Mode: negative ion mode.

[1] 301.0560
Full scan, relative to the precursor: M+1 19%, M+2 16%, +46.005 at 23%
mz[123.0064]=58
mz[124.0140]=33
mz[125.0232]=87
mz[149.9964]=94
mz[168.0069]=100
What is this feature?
Likely formula C12H14O9 ([M-H]-, ion C12H13O9-). This scan alone may not settle the call. (p = 0.92). Eluted at 1.0 min. Collision energy 30.
Peaks: 168.0069 = C7H4O5-•

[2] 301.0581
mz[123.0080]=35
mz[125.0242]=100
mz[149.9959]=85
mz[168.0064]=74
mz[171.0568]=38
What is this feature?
Tentative composition C12H13O9-. This scan alone may not settle the call. (p = 0.70). Eluted at 1.0 min. Collision energy 30.
Peaks: 168.0064 = C7H4O5-• | 125.0242 = C6H5O3-

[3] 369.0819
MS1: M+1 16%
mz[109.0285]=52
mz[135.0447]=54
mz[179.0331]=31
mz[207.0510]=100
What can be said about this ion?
Likely formula C16H18O10 ([M-H]-, ion C16H17O10-). (p = 0.81). Eluted at 1.2 min. Collision energy 30.
Structure candidates for C16H18O10 [M-H]-, most likely first: 0.21 O=C(C=Cc1ccc(O)c(O)c1)OC1CC(O)(C(=O)O)C(O)C(O)C1O | 0.09 O=C(C=Cc1ccc(O)c(O)c1)OC1C(O)C(O)CC(O)(C(=O)O)C1O (in silico) | 0.70 other
Peaks: 207.0510 = C7H11O7- | 135.0447 = C8H7O2- | 109.0285 = C6H5O2-

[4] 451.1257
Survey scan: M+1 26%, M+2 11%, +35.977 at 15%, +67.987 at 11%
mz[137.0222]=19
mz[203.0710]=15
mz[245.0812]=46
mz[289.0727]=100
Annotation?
Composition C21H23O11-; not identified further. This scan alone may not settle the call. Eluted at 1.2 min. Collision energy 30.

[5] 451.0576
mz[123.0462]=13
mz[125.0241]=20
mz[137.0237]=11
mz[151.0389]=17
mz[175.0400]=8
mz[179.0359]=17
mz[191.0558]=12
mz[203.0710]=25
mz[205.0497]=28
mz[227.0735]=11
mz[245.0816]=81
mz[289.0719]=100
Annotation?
Candidate ion formulas, none certain: C17H15N4O9S- (94% of fragment height). The first would be C17H16N4O9S as [M-H]-. Assuming C17H15N4O9S-: fragments: 245.0816 C14H13O4-, 205.0497 C11H9O4-, 203.0710 C12H11O3-, 175.0400 C10H7O3-, 137.0237 C7H5O3-, 125.0241 C6H5O3-. The spectrum may be mixed. Eluted at 1.3 min. Collision energy 30.

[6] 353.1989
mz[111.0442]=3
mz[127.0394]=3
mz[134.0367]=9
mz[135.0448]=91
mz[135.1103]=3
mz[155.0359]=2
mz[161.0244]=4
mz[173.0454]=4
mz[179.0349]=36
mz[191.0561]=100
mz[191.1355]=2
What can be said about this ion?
Candidate ion formulas, none certain: C19H29O6- (77% of fragment height). The spectrum may be mixed. Eluted at 1.3 min. Collision energy 30.

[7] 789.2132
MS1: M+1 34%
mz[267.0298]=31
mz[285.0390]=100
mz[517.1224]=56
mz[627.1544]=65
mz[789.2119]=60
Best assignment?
Composition C33H41O22-; not identified further. This scan alone may not settle the call. Eluted at 1.3 min. Collision energy 30.

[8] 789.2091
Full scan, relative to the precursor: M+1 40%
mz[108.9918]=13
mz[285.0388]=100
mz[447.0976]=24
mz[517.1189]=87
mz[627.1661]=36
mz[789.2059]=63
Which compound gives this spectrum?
Composition C33H41O22-; not identified further. This scan alone may not settle the call. Eluted at 1.3 min. Collision energy 30.

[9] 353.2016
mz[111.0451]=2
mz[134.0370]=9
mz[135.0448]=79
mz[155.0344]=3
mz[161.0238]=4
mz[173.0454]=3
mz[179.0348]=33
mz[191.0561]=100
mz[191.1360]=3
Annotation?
Candidate ion formulas, none certain: C16H33O6S- (88% of fragment height). The spectrum may be mixed. Eluted at 1.4 min. Collision energy 30.

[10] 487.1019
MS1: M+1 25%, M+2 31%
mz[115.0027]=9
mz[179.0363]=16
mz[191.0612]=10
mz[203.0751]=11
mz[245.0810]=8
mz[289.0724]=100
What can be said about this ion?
[M+Cl]- of C21H24O11; a weak lead is Catechin 7-O-glucopyranoside, OCC1OC(Oc2cc(O)c3c(c2)OC(c2ccc(O)c(O)c2)C(O)C3)C(O)C(O)C1O or something close to it. Class: Flavonoids. Another ion of the same compound would help confirm this. (p = 0.52). Eluted at 1.4 min. Collision energy 30.
Peaks: 289.0724 = C15H13O6- | 245.0810 = C14H13O4- | 115.0027 = C4H3O4-

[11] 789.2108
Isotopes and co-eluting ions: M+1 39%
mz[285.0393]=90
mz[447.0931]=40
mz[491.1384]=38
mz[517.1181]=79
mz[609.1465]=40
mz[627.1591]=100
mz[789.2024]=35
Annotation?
Likely formula C33H42O22 ([M-H]-, ion C33H41O22-). (p = 0.98). Eluted at 1.5 min. Collision energy 30.
Peaks: 789.2024 = C33H41O22- precursor | 609.1465 = C27H29O16- | 517.1181 = C21H25O15- | 491.1384 = C20H27O14- | 447.0931 = C21H19O11- | 285.0393 = C15H9O6-

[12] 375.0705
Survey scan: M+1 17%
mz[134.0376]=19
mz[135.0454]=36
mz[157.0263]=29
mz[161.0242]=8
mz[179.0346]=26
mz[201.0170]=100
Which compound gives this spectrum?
Likely Chlorogenic Acid, O=C(C=Cc1ccc(O)c(O)c1)OC1CC(O)(C(=O)O)CC(O)C1O (C16H18O9, [M+Na-2H]-). Another ion of the same compound would help confirm this. (p = 0.80). Eluted at 1.6 min. Collision energy 30.
Peaks: 201.0170 = C9H6NaO4- | 179.0346 = C9H7O4- caffeate | 161.0242 = C9H5O3- from *C(=O)C=Cc1ccc(O)c(O)c1 | 157.0263 = C8H6NaO2- | 135.0454 = C8H7O2- from *C=Cc1ccc(O)c(O)c1 | 134.0376 = C8H6O2-•

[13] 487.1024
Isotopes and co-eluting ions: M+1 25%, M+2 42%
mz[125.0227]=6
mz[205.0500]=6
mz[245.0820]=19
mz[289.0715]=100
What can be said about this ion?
Likely formula C21H24O11 ([M+Cl]-, ion C21H24ClO11-). (p = 0.80). Eluted at 1.6 min. Collision energy 30.
Peaks: 289.0715 = C15H13O6- | 245.0820 = C14H13O4- | 205.0500 = C11H9O4-

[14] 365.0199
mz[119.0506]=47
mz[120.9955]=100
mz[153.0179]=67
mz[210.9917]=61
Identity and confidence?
Composition C12H13O11S-; not identified further. This scan alone may not settle the call. (p = 0.97) The spectrum may be mixed. Eluted at 1.6 min. Collision energy 30.
Peaks: 210.9917 = C5H7O7S- | 120.9955 = C3H5O3S- | 119.0506 = C8H7O-

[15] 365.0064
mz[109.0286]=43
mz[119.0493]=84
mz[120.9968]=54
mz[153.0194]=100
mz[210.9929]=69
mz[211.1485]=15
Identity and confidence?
Candidate ion formulas, none certain: C9H11N4O8P2- (91% of fragment height). The first would be C9H12N4O8P2 as [M-H]-. Assuming C9H11N4O8P2-: assigned ions: 210.9929 C5H9O5P2-, 153.0194 C7H5O4-, 109.0286 C6H5O2-. Eluted at 1.6 min. Collision energy 30.

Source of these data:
Sample origin: Ipomoea batatas
Instrument: Shimadzu LCMS-9030
Sample: extract: 80% methanol; strain: Bellevue; method: reversed-phase C18, negative mode, Shimadzu LCMS-9030 qTOF; material: leaves; sample source: leaves Biological Replication
Dataset: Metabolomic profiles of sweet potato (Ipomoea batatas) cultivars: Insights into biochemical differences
